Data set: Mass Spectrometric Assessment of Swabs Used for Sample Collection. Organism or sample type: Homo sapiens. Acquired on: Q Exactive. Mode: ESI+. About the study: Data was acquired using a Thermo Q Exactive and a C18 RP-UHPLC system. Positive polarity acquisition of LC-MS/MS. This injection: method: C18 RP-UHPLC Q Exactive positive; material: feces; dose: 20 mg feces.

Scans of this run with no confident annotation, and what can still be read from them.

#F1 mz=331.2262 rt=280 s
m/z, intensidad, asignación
331.226, 999, C21H31O3+ precursor
313.215, 161, C21H29O2+ loss of H2O
189.112, 604, 
127.076, 423, C7H11O2+
125.096, 189, C8H13O+
107.086, 159, C8H11+
95.086, 194, C7H11+
93.070, 159, C7H9+
85.065, 177, C5H9O+
81.070, 418, C6H9+
Call: Composition C21H31O3+; not identified further.

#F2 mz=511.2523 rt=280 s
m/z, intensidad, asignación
511.251, 999, C24H40NaO10+ precursor
323.147, 131, C15H24NaO6+ loss of C9H16O4
267.120, 332, C12H20NaO5+
189.112, 45, C9H17O4+
165.091, 67, C10H13O2+
125.096, 61, C8H13O+
107.086, 61, C8H11+
95.086, 52, C7H11+
83.086, 51, C6H11+
81.070, 62, C6H9+
Call: Best ion formula, uncertain: C24H40NaO10+.

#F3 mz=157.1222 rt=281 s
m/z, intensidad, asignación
157.122, 364, C9H17O2+ precursor
139.112, 483, C9H15O+ loss of H2O
97.101, 529, C7H13+ loss of C2H4O2
97.065, 377, C6H9O+ loss of C3H8O
95.086, 338, C7H11+ loss of C2H6O2
93.070, 492, C7H9+ loss of C2H8O2
83.049, 616, C5H7O+ loss of C4H10O
81.070, 273, C6H9+ loss of C3H8O2
69.070, 999, C5H9+ loss of C4H8O2
55.055, 416, C4H7+ loss of C5H10O2
Call: [M+H]+ of C9H16O2; a weak lead is Delta-nonalactone, CCCCC1CCCC(=O)O1 or something close to it.
Structure candidates for C9H16O2 [M+H]+, most likely first: Delta-nonalactone, CCCCC1CCCC(=O)O1, p=28% | -Nonanolactone, CCCCCC1CCC(=O)O1, p=14% | 3-Methyl-4-octanolide, CCCCC1OC(=O)CC1C, p=5% | 4-Hydroxynonenal, CCCCCC(O)C=CC=O, p=3% | none of these, p=50%

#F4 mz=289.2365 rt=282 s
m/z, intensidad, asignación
235.205, 587, C16H27O+ loss of 3 H2O
217.195, 999, C16H25+ loss of H8O4
147.117, 370, C11H15+ loss of C5H18O4
133.101, 381, C10H13+ loss of C6H20O4
111.117, 433, C8H15+ loss of C8H18O4
97.101, 755, C7H13+ loss of C9H20O4
95.086, 636, C7H11+ loss of C9H22O4
83.086, 762, C6H11+
81.070, 593, C6H9+
69.070, 885, C5H9+
Call: Ion C16H33O4+, likely [M+H]+ of C16H32O4; structure open.
Structure candidates for C16H32O4 [M+H]+, most likely first: 10,16-dihydroxyhexadecanoic acid, O=C(O)CCCCCCCCC(O)CCCCCCO, p=13% | 9,16-dihydroxy-palmitic acid, O=C(O)CCCCCCCC(O)CCCCCCCO, p=5% | 11,16-dihydroxyhexadecanoic acid, O=C(O)CCCCCCCCCC(O)CCCCCO, p=3% | none of these, p=79%

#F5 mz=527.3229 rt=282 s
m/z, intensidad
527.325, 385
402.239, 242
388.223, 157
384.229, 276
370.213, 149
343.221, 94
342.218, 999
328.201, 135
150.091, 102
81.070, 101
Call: Best ion formula, uncertain: C28H47O9+. A better scan would help confirm this. Some main peaks are unassigned, so the spectrum may be mixed.

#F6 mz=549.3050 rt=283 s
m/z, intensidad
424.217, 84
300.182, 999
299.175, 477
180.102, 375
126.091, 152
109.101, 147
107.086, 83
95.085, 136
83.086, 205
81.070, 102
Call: Best ion formula, uncertain: C30H45O9+. A better scan would help confirm this.

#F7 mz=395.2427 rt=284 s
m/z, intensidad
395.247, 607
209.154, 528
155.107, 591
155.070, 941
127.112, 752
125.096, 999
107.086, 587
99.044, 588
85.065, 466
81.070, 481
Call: Candidate ion formulas, none certain: C22H35O6+, score 0.72. If C22H35O6+: fragments: 209.154 C13H21O2+, 155.107 C9H15O2+, 155.070 C8H11O3+, 127.112 C8H15O+, 125.096 C8H13O+, 107.086 C8H11+, 99.044 C5H7O2+, 85.065 C5H9O+, 81.070 C6H9+.

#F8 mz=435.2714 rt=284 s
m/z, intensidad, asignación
435.272, 999, C23H40NaO6+ precursor
231.122, 115, C11H19O5+
213.112, 117, C11H17O4+
204.044, 224, 
139.112, 167, C9H15O+
124.087, 194, 
109.101, 102, C8H13+
95.086, 110, C7H11+
83.086, 127, C6H11+
81.070, 156, C6H9+
Call: Best ion formula, uncertain: C23H40NaO6+. This ion alone may not settle the call.

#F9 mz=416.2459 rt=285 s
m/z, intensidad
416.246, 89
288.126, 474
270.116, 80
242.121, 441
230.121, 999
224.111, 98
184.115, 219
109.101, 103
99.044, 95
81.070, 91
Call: Candidate ion formulas, none certain: C21H38NO5S+, score 0.81. Top candidate: [M+H]+ of C21H37NO5S. If C21H38NO5S+: peaks explained: 288.126 C13H22NO4S+, 270.116 C13H20NO3S+, 242.121 C12H20NO2S+, 230.121 C11H20NO2S+, 224.111 C12H18NOS+, 184.115 C10H18NS+, 109.101 C8H13+, 99.044 C5H7O2+, 81.070 C6H9+.

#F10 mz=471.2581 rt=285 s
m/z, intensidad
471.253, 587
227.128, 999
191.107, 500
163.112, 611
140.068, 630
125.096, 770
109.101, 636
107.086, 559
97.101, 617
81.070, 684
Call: Candidate ion formulas, none certain: C24H39O9+, score 0.70. If C24H39O9+: main product ions: 227.128 C12H19O4+, 191.107 C12H15O2+, 163.112 C11H15O+, 125.096 C8H13O+, 109.101 C8H13+, 107.086 C8H11+, 97.101 C7H13+, 81.070 C6H9+.

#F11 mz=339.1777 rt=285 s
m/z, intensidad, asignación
339.178, 999, C18H27O6+ precursor
177.055, 81, C10H9O3+ loss of C8H18O3
163.075, 191, C10H11O2+ loss of C8H16O4
151.076, 119, C9H11O2+ loss of C9H16O4
147.044, 95, C9H7O2+ loss of C9H20O4
123.080, 77, C8H11O+
121.101, 79, C9H13+
105.033, 96, C7H5O+
95.086, 80, C7H11+
81.070, 81, C6H9+
Call: Best ion formula, uncertain: C18H27O6+. This spectrum alone may not be enough to confirm it.
Structure candidates for C18H26O6 [M+H]+, most likely first: bis(3-hydroxy-2,2-dimethylpropyl) benzene-1,4-dicarboxylate, CC(C)(CO)COC(=O)c1ccc(C(=O)OCC(C)(C)CO)cc1, p=10% | bis(5-hydroxypentyl) benzene-1,4-dicarboxylate, O=C(OCCCCCO)c1ccc(C(=O)OCCCCCO)cc1, p=6% | none of these, p=84%

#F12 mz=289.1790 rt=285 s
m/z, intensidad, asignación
289.180, 648, C18H25O3+ precursor
271.169, 695, C18H23O2+ loss of H2O
121.101, 704, C9H13+ loss of C9H12O3
119.086, 558, C9H11+ loss of C9H14O3
111.080, 776, C7H11O+ loss of C11H14O2
95.086, 999, C7H11+ loss of C11H14O3
93.070, 907, C7H9+ loss of C11H16O3
83.086, 576, C6H11+
81.070, 971, C6H9+
69.070, 870, C5H9+
Call: Composition C18H25O3+; not identified further. A better scan would help confirm this.

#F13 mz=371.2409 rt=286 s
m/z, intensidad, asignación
371.246, 461, C20H35O6+ precursor
173.117, 305, C9H17O3+ loss of C11H18O3
125.096, 415, C8H13O+
109.101, 999, C8H13+
107.085, 348, C8H11+
97.101, 450, C7H13+
95.086, 380, C7H11+
81.070, 381, C6H9+
67.055, 639, C5H7+
55.055, 290, C4H7+
Call: Best ion formula, uncertain: C20H35O6+. A better scan would help confirm this.

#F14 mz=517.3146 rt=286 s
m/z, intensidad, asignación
517.316, 999, C30H45O7+ precursor
261.146, 122, 
201.127, 165, C14H17O+
133.101, 98, C10H13+
125.096, 108, C8H13O+
99.044, 160, C5H7O2+
95.086, 119, C7H11+
95.049, 139, C6H7O+
81.070, 166, C6H9+
71.050, 113, C4H7O+
Call: Best ion formula, uncertain: C30H45O7+. A better scan would help confirm this.

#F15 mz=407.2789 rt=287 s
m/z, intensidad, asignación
371.250, 883, 
353.248, 894, C24H33O2+ loss of 3 H2O
229.143, 626, C12H21O4+ loss of C12H18O
135.116, 474, C10H15+
109.101, 999, C8H13+
107.086, 658, C8H11+
99.081, 577, C6H11O+
95.085, 812, C7H11+
83.085, 561, C6H11+
81.070, 746, C6H9+
Call: Ion C24H39O5+, likely [M+H]+ of C24H38O5; structure open.

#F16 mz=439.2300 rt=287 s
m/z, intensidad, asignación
439.228, 999, C21H36NaO8+ precursor
155.070, 88, C8H11O3+
149.096, 94, C10H13O+
133.102, 67, C10H13+
107.086, 73, C8H11+
99.044, 71, C5H7O2+
95.086, 102, C7H11+
93.070, 71, C7H9+
83.085, 74, C6H11+
81.070, 93, C6H9+
Call: Best ion formula, uncertain: C21H36NaO8+. This ion alone may not settle the call.

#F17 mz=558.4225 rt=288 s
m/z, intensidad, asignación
447.345, 25, 
233.174, 46, C12H25O4+
175.133, 143, C9H19O3+
117.091, 404, C6H13O2+
115.075, 32, 
101.096, 21, 
99.080, 30, 
97.064, 21, 
59.050, 999, C3H7O+
57.034, 72, C3H5O+
Call: [M+NH4]+ of C27H56O10, probably PPG (9), CC(O)COC(C)COC(C)COC(C)COC(C)COC(C)COC(C)COC(C)COC(C)CO. Class: Organooxygen compounds.
Structure candidates for C27H56O10 [M+NH4]+, most likely first: PPG (9), CC(O)COC(C)COC(C)COC(C)COC(C)COC(C)COC(C)COC(C)COC(C)CO, p=90% | none of these, p=10%

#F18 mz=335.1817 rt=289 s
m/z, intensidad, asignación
335.183, 999, C17H28NaO5+ precursor
317.211, 108, 
299.200, 99, 
210.112, 588, 
192.102, 124, 
133.101, 101, C10H13+
107.086, 125, C8H11+
95.085, 138, C7H11+
93.070, 114, C7H9+
83.086, 95, C6H11+
Call: Composition C17H28NaO5+; not identified further. This ion alone may not settle the call.

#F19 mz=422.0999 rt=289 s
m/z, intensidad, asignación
422.101, 189, C20H21ClNO7+ precursor
376.058, 103, C18H15ClNO6+ loss of C2H6O
346.084, 65, C18H17ClNO4+ from *Cc1nc(C)c(C(=O)OC)c(-c2ccccc2Cl)c1C(=O)OCC
318.053, 279, C16H13ClNO4+ loss of C4H8O3
287.029, 54, 
286.026, 999, C15H9ClNO3+ loss of C5H12O4
258.031, 121, C14H9ClNO2+ loss of C6H12O5
255.149, 105, 
130.065, 82, C9H8N+
95.086, 49, C7H11+
Call: [M+H]+ of C20H20ClNO7, probably O-Des[2-aminoethyl]-O-carboxymethyl dehydroamlodipine, CCOC(=O)c1c(COCC(=O)O)nc(C)c(C(=O)OC)c1-c1ccccc1Cl.
Structure candidates for C20H20ClNO7 [M+H]+, most likely first: O-Des[2-aminoethyl]-O-carboxymethyl dehydroamlodipine, CCOC(=O)c1c(COCC(=O)O)nc(C)c(C(=O)OC)c1-c1ccccc1Cl, p=82% | none of these, p=18%

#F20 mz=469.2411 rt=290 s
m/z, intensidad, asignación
469.241, 999, C24H37O9+ precursor
267.120, 98, 
225.110, 154, 
211.094, 113, 
133.101, 125, C10H13+
125.096, 108, C8H13O+
107.086, 99, C8H11+
95.086, 138, C7H11+
93.070, 99, C7H9+
81.070, 179, C6H9+
Call: Best ion formula, uncertain: C24H37O9+. A better scan would help confirm this.

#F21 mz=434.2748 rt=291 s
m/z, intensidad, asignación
399.238, 678, C21H35O7+ loss of H2O + NH3
245.138, 756, C12H21O5+ loss of C9H19NO3
229.143, 846, C12H21O4+
227.128, 999, C12H19O4+
189.112, 575, C9H17O4+
173.117, 268, C9H17O3+
125.096, 541, C8H13O+
109.101, 640, C8H13+
97.101, 380, C7H13+
67.055, 306, C5H7+
Call: Ion C21H40NO8+, likely [M+NH4]+ of C21H36O8; structure open.

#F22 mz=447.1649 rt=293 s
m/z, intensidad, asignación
411.290, 316, 
241.143, 224, C13H21O4+
227.128, 182, C12H19O4+
149.060, 999, C9H9O2+
149.024, 384, C8H5O3+
139.112, 182, C9H15O+
125.096, 214, C8H13O+
121.101, 192, C9H13+
97.101, 174, C7H13+
95.086, 192, C7H11+
Call: Ion C23H27O9+, likely [M+H]+ of C23H26O9; structure open. A better scan would help confirm this.

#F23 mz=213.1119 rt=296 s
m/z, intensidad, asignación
213.112, 970, C11H17O4+ precursor
141.055, 999, C7H9O3+ loss of C4H8O
139.039, 467, C7H7O3+ loss of C4H10O
125.060, 167, C7H9O2+ loss of C4H8O2
109.028, 206, C6H5O2+ loss of C5H12O2
97.065, 241, C6H9O+ loss of C5H8O3
95.086, 171, C7H11+ loss of C4H6O4
93.070, 220, C7H9+ loss of C4H8O4
83.086, 178, C6H11+ loss of C5H6O4
73.065, 959, C4H9O+ loss of C7H8O3
Call: Best ion formula, uncertain: C11H17O4+.

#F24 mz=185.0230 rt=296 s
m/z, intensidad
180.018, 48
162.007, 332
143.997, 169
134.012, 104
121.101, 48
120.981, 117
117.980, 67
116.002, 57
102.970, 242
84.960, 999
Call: Reads as calcium adduct ion (CaC5H9N2O3+).

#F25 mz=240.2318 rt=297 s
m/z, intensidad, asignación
240.232, 999, C15H30NO+ precursor
164.079, 87, 
163.075, 113, 
109.101, 83, C8H13+ loss of C7H17NO
105.034, 189, 
95.085, 139, C7H11+ loss of C8H19NO
93.070, 81, C7H9+ loss of C8H21NO
81.070, 90, C6H9+ loss of C9H21NO
59.050, 102, C3H7O+ loss of C12H23N
57.070, 112, C4H9+ loss of C11H21NO
Call: Best ion formula, uncertain: C15H30NO+.

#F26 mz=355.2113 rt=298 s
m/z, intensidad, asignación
189.112, 118, C9H17O4+ loss of C10H14O2
167.107, 999, C10H15O2+ loss of C9H16O4
149.096, 148, C10H13O+
125.096, 112, C8H13O+
121.101, 146, C9H13+
107.086, 803, C8H11+
97.101, 70, C7H13+
95.085, 84, C7H11+
93.070, 94, C7H9+
81.070, 81, C6H9+
Call: Ion C19H31O6+, likely [M+H]+ of C19H30O6; structure open.

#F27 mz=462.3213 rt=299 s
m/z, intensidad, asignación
290.211, 999, C18H28NO2+ loss of C9H16O3
135.117, 179, C10H15+
133.101, 193, C10H13+
125.096, 190, C8H13O+
109.101, 252, C8H13+
107.086, 228, C8H11+
95.086, 304, C7H11+
93.070, 245, C7H9+
85.065, 184, C5H9O+
81.070, 378, C6H9+
Call: Best ion formula, uncertain: C27H44NO5+.

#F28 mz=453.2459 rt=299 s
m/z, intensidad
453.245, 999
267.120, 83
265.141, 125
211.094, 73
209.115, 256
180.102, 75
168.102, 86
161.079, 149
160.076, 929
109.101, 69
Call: Composition C22H38NaO8+; not identified further. This ion alone may not settle the call.

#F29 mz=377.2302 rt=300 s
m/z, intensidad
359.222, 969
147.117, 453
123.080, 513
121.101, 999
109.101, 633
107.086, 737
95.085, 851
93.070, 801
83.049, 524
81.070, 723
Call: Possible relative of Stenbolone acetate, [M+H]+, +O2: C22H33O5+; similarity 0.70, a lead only. Candidate ion formulas, none certain: C22H33O5+, score 0.81. If C22H33O5+: fragment formulas: 359.222 C22H31O4+, 147.117 C11H15+, 123.080 C8H11O+, 121.101 C9H13+, 109.101 C8H13+, 107.086 C8H11+, 95.085 C7H11+, 93.070 C7H9+, 83.049 C5H7O+, 81.070 C6H9+.

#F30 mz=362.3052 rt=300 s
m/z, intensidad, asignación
362.305, 999, C23H40NO2+ precursor
271.245, 17, 
270.242, 200, C16H32NO2+ loss of C7H8
215.019, 18, 
187.024, 43, 
169.013, 16, 
159.029, 17, 
95.085, 14, 
91.054, 414, C7H7+
58.066, 138, C3H8N+
Call: [M]+ of C23H40NO2; probably C[N+](C)(CCCCCCCCCCCCCC(=O)O)Cc1ccccc1 or a near isomer. Class: Benzene and substituted derivatives.
Structure candidates for C23H40NO2 [M]+, most likely first: C[N+](C)(CCCCCCCCCCCCCC(=O)O)Cc1ccccc1, p=75% | none of these, p=25%

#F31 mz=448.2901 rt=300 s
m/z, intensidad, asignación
413.254, 525, C22H37O7+ loss of H2O + NH3
245.138, 999, C12H21O5+
243.159, 554, C13H23O4+
227.128, 936, C12H19O4+
189.112, 533, C9H17O4+
187.133, 417, C10H19O3+
133.101, 308, C10H13+
133.065, 358, C9H9O+
125.096, 492, C8H13O+
123.117, 459, C9H15+
Call: Best ion formula, uncertain: C22H42NO8+.

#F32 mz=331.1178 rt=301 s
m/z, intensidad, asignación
277.180, 196, 
189.112, 977, 
171.102, 153, 
165.055, 919, C9H9O3+ loss of C9H10O3
149.060, 999, C9H9O2+ loss of C9H10O4
125.096, 918, C8H13O+
121.029, 183, C7H5O2+
107.086, 201, C8H11+
97.101, 547, C7H13+
83.086, 222, C6H11+
Call: Ion C18H19O6+, likely [M+H]+ of C18H18O6; structure open.

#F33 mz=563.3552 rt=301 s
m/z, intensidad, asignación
563.358, 999, C30H52NaO8+ precursor
421.235, 153, 
420.226, 161, 
180.102, 341, 
125.096, 171, C8H13O+
107.085, 131, C8H11+
97.101, 121, C7H13+
95.085, 128, C7H11+
83.086, 195, C6H11+
81.070, 163, C6H9+
Call: Ion C30H52NaO8+, likely [M+Na]+ of C30H52O8; structure open. A better scan would help confirm this.
Structure candidates for C30H52O8 [M+Na]+, most likely first: CC(C)(O)C=CCC(C)(O)C1CCC(C)(C2CCC(C3(C)CCC(C(C)(O)CC=CC(C)(C)OO)O3)O2)O1, p=17% | none of these, p=83%

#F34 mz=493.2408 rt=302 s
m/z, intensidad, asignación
493.241, 999, C24H38NaO9+ precursor
305.136, 171, C15H22NaO5+ loss of C9H16O4
249.109, 632, C12H18NaO4+
149.096, 89, C10H13O+
125.096, 109, C8H13O+
109.101, 84, C8H13+
107.086, 110, C8H11+
95.086, 123, C7H11+
93.070, 97, C7H9+
81.070, 132, C6H9+
Call: Ion C24H38NaO9+, likely [M+Na]+ of C24H38O9; structure open.
